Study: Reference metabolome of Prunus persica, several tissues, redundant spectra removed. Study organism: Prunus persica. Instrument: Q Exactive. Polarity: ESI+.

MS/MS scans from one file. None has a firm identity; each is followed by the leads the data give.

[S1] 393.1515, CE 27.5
mz[127.0501]=4 [C5H7N2O2+] mz[127.0865]=5 [C6H11N2O+] mz[204.0876]=7 mz[216.0877]=100 mz[218.1034]=6 mz[225.0641]=13 mz[230.1030]=10 mz[240.0874]=60 mz[246.0981]=7 mz[268.0822]=5 mz[272.1134]=4 [C12H18NO6+] mz[300.1084]=36 [C14H14N5O3+ (C2H7NO3 lost)] mz[393.1506]=21 [C16H21N6O6+ (precursor)]
Assignment: [M+H]+ of C16H20N6O6; best candidate, uncertain: COC(=O)NC(C(=O)OC)C(O)Cc1c(C)nc2n(C)c3nc[nH]c3c(=O)n12. Class: Carboxylic acids and derivatives.
Possible structures for C16H20N6O6 [M+H]+ (probability): COC(=O)NC(C(=O)OC)C(O)Cc1c(C)nc2n(C)c3nc[nH]c3c(=O)n12: 64%; COC(=O)NC(CC(O)c1c(C)nc2n(C)c3nc[nH]c3c(=O)n12)C(=O)OC (in silico): 3%; other: 33%

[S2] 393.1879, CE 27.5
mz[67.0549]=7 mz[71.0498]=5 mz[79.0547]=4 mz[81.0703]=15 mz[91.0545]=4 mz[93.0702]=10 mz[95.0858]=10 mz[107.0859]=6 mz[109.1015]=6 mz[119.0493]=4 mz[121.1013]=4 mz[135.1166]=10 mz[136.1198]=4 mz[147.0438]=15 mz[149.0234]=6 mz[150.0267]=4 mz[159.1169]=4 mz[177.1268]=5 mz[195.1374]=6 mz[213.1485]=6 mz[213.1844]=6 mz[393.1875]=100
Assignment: Small ions: 159.1169 C12H15+, 135.1166 C10H15+, 121.1013 C9H13+, 109.1015 C8H13+, 107.0859 C8H11+, 95.0858 C7H11+, 93.0702 C7H9+, 91.0545 C7H7+, 81.0703 C6H9+, 79.0547 C6H7+, 71.0498 C4H7O+, 67.0549 C5H7+. Formula candidates: C19H30NaO7+, score 0.26. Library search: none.

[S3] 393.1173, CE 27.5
mz[67.0185]=7 [C4H3O+] mz[91.0546]=9 [C7H7+] mz[119.0492]=30 [C8H7O+] mz[127.0389]=12 [C6H7O3+] mz[147.0439]=100 [C9H7O2+] mz[273.0753]=4 [C15H13O5+]
Assignment: Best ion formula, uncertain: C19H21O9+.
